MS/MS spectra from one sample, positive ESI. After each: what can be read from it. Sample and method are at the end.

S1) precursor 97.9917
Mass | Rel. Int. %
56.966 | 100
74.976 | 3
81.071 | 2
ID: Reads as inorganic or metal-containing ion. (p = 0.80). RT 9.6 min. CE 35.

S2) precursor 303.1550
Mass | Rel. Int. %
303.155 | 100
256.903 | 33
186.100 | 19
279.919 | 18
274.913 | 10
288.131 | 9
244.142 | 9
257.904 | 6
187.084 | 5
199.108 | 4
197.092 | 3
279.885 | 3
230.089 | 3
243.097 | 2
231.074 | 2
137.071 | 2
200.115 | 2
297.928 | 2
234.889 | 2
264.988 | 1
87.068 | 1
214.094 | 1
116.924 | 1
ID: Composition C13H23N2O6+; not identified further. RT 9.8 min. CE 35.

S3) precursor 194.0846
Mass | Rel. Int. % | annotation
194.085 | 100 | precursor
72.081 | 67 | C4H10N+
135.044 | 39 | 
123.011 | 25 | C3H7O3S+ (loss of C4H9N)
58.066 | 11 | C3H8N+
71.074 | 7 | 
141.022 | 4 | 
147.081 | 3 | 
70.066 | 2 | 
107.049 | 2 | 
ID: Best ion formula, uncertain: C7H16NO3S+. (p = 0.77). RT 9.7 min. CE 35.

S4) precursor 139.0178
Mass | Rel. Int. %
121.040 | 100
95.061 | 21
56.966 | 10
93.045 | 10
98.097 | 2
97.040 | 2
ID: Reads as calcium adduct ion (CaC4H7N2O+). A better scan would help confirm this. (p = 0.90). RT 9.9 min. CE 35.

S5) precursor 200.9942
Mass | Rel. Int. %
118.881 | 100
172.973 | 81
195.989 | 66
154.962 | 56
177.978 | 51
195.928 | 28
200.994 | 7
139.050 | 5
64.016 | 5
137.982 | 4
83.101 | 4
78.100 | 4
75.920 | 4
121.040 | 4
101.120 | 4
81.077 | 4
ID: Reads as inorganic or metal-containing ion. (p = 0.80) The spectrum may be mixed. RT 9.8 min. CE 35.

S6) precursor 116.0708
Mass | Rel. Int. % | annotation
70.066 | 100 | C4H8N+ (loss of CH2O2)
116.071 | 33 | precursor
ID: Tentatively Proline, O=C(O)C1CCCN1 (C5H9NO2, [M+H]+). Class: Carboxylic acids and derivatives. (p = 0.58). RT 9.9 min. CE 35.
Structure candidates for C5H9NO2 [M+H]+, most likely first: Proline, O=C(O)C1CCCN1: 58%; other: 42%

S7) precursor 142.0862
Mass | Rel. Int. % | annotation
142.086 | 100 | precursor
96.081 | 8 | C6H10N+ (loss of CH2O2)
137.002 | 5 | 
98.097 | 3 | C6H12N+ (loss of CO2)
118.991 | 2 | 
97.077 | 2 | 
99.045 | 1 | C5H7O2+ (loss of C2H5N)
59.955 | 1 | 
137.998 | 1 | 
68.050 | 1 | C4H6N+ (loss of C3H6O2)
136.001 | 1 | 
74.061 | 1 | C3H8NO+ (loss of C4H4O)
94.066 | 1 | C6H8N+ (loss of CH4O2)
58.954 | 1 | 
117.991 | 1 | 
119.988 | 1 | 
114.092 | 1 | C6H12NO+ (loss of CO)
ID: C7H12NO2+; most likely C7H11NO2 as [M+H]+. No structure assigned. (p = 0.80). RT 9.9 min. CE 35.
Structure candidates for C7H11NO2 [M+H]+, most likely first: Arecaidine, CN1CCC=C(C(=O)O)C1: 25%; 3-(dimethylaminomethylidene)oxolan-2-one, CN(C)C=C1CCOC1=O: 9%; other: 66%

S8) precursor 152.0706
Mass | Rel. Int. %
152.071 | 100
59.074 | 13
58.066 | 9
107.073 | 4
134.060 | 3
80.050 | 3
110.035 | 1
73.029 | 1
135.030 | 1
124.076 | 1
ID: C8H10NO2+; most likely C8H9NO2 as [M+H]+. No structure assigned. The spectrum may be mixed. RT 9.7 min. CE 35.

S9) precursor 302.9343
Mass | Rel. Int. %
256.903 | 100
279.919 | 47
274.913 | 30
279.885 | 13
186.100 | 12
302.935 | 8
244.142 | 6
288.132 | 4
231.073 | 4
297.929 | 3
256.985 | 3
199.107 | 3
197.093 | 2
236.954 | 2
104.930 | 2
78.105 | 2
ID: Reads as inorganic or metal-containing ion. (p = 0.80). RT 9.6 min. CE 35.

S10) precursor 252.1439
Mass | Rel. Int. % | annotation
252.144 | 100 | precursor
104.107 | 19 | C5H14NO+
118.086 | 14 | C5H12NO2+
190.143 | 11 | C9H20NO3+ (loss of CH2O3)
60.081 | 4 | C3H10N+
100.076 | 4 | C5H10NO+
58.066 | 3 | C3H8N+
132.102 | 3 | C6H14NO2+
136.062 | 2 | C4H10NO4+
89.024 | 2 | C3H5O3+
110.117 | 2 | 
91.045 | 2 | 
50.969 | 2 | 
247.124 | 2 | 
82.964 | 2 | 
57.034 | 2 | C3H5O+
56.891 | 2 | 
ID: Best ion formula, uncertain: C10H22NO6+. (p = 0.57). RT 9.7 min. CE 35.
Structure candidates for C10H22NO6 [M]+, most likely first: C[N+](C)(C)CCOC(=O)C(O)C(O)C(O)CO (in silico): 14%; other: 86%

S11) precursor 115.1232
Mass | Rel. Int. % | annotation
72.081 | 100 | C4H10N+ (loss of C2H5N)
115.123 | 25 | precursor
70.066 | 11 | C4H8N+ (loss of C2H7N)
55.055 | 9 | C4H7+ (loss of C2H8N2)
98.097 | 8 | C6H12N+ (loss of NH3)
ID: C6H15N2+; most likely C6H14N2 as [M+H]+. No structure assigned. (p = 0.74). RT 9.9 min. CE 35.
Structure candidates for C6H14N2 [M+H]+, most likely first: 2,4,5-trimethylimidazolidine, CC1NC(C)C(C)N1: 5%; 2-methyl-1,3-diazepane, CC1NCCCCN1: 4%; N'-ethenylbutane-1,4-diamine, C=CNCCCCN: 4%; 2-(aziridin-1-yl)-2-methylpropan-1-amine, CC(C)(CN)N1CC1: 3%; other: 84%

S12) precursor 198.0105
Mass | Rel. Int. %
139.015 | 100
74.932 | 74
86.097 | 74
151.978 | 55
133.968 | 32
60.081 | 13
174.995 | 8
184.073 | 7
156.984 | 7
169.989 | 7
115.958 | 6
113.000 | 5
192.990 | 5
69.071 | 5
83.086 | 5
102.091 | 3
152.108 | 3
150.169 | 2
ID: Reads as inorganic or metal-containing ion. A better scan would help confirm this. (p = 0.78) The spectrum may be mixed. RT 9.8 min. CE 35.

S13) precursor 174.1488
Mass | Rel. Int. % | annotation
174.149 | 100 | precursor
60.082 | 8 | C3H10N+
69.071 | 6 | C5H9+
97.065 | 2 | C6H9O+ (loss of C3H11NO)
115.076 | 2 | C6H11O2+ (loss of C3H9N)
73.065 | 2 | C4H9O+
58.066 | 1 | C3H8N+
ID: Tentatively 5-carboxypentyl(trimethyl)azanium, C[N+](C)(C)CCCCCC(=O)O (C9H20NO2, [M]+). (p = 0.68). RT 9.8 min. CE 35.
Structure candidates for C9H20NO2 [M]+, most likely first: 5-carboxypentyl(trimethyl)azanium, C[N+](C)(C)CCCCCC(=O)O: 68%; other: 32%

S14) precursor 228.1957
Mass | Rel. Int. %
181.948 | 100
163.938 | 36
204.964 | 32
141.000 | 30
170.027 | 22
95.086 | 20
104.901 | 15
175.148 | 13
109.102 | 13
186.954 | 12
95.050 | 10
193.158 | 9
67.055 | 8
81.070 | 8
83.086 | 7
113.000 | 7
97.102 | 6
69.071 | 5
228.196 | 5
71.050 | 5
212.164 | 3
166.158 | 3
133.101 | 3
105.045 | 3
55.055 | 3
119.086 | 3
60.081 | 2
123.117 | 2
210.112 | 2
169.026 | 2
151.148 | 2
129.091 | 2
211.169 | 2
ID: Best ion formula, uncertain: C13H26NO2+. Much of the strong signal is not assigned to this ion. The spectrum may be mixed. RT 9.8 min. CE 35.

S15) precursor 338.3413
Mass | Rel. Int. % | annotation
338.342 | 100 | precursor
69.071 | 38 | C5H9+
83.086 | 33 | C6H11+
97.102 | 29 | C7H13+
321.315 | 26 | 
57.071 | 24 | C4H9+
81.071 | 21 | C6H9+
95.086 | 19 | C7H11+
71.086 | 18 | C5H11+
303.304 | 17 | 
111.117 | 15 | C8H15+
135.117 | 13 | C10H15+
121.101 | 12 | C9H13+
109.101 | 12 | C8H13+
149.133 | 11 | C11H17+
93.070 | 10 | C7H9+
114.092 | 10 | C6H12NO+
67.055 | 9 | C5H7+
55.055 | 9 | C4H7+
97.065 | 9 | C6H9O+
107.086 | 9 | C8H11+
100.076 | 9 | C5H10NO+
85.102 | 9 | C6H13+
111.081 | 7 | C7H11O+
163.148 | 6 | C12H19+
125.133 | 6 | C9H17+
128.107 | 5 | C7H14NO+
125.096 | 5 | C8H13O+
139.112 | 4 | C9H15O+
219.801 | 4 | 
123.117 | 4 | C9H15+
86.061 | 4 | C4H8NO+
153.127 | 4 | C10H17O+
79.055 | 4 | C6H7+
142.123 | 3 | C8H16NO+
177.163 | 3 | C13H21+
ID: C22H44NO+; most likely C22H43NO as [M+H]+. No structure assigned. (p = 0.94). RT 9.9 min. CE 35.

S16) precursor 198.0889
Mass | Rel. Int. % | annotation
198.089 | 100 | precursor
139.016 | 79 | C3H8O4P+ (loss of C3H9N)
86.097 | 61 | C5H12N+
151.978 | 13 | 
74.932 | 12 | 
60.082 | 11 | C3H10N+
133.968 | 8 | 
184.073 | 5 | C5H15NO4P+ (loss of CH2)
113.000 | 5 | CH6O4P+ (loss of C5H11N)
83.086 | 3 | C6H11+
95.061 | 3 | 
69.071 | 3 | C5H9+
71.074 | 3 | 
192.989 | 3 | 
156.983 | 2 | 
152.107 | 2 | 
ID: Composition C6H17NO4P+; not identified further. (p = 0.95) The spectrum may be mixed. RT 9.7 min. CE 35.
Structure candidates for C6H16NO4P [M+H]+, most likely first: 2-[hydroxy(methoxy)phosphoryl]oxyethyl-trimethylazanium, COP(=O)([O-])OCC[N+](C)(C)C: 24%; other: 76%

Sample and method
Acquired on: Q Exactive
Material: marine particulate matter on filter
Latitude and longitude as deposited: 48.15 N, 123.01 W
Time: 48 hours
Setting: Puget Sound seawater, 8 m depth, summer
Treatment: 13C7,15N-labelled homarine
Dose: 90 nM
Method: HILIC positive mode DDA
Data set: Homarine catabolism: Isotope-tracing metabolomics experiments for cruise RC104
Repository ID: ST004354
